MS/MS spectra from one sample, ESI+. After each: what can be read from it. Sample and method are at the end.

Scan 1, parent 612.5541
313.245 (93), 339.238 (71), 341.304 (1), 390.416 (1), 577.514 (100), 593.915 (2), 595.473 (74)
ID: The ion is C37H74NO5+. A better scan would help confirm this. Much of the strong signal is not assigned to this ion. Retention time: 1398 s.

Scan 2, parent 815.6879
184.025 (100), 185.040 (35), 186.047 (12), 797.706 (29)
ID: Ion formula probably C47H94N2O6P+. The selected precursor is its M+2 isotope peak. Retention time: 1392 s.

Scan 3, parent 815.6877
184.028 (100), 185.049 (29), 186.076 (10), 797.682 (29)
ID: A weak lead: SM 42:2;O2, C47H93N2O6P, [M+H]+. The selected precursor is its M+2 isotope peak. Retention time: 1402 s.

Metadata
Organism: Homo sapiens
MS platform: LTQ Velos ETD
Clinical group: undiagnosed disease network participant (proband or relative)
Method: LC-MS/MS lipidomics positive mode
Material: blood plasma
Dataset: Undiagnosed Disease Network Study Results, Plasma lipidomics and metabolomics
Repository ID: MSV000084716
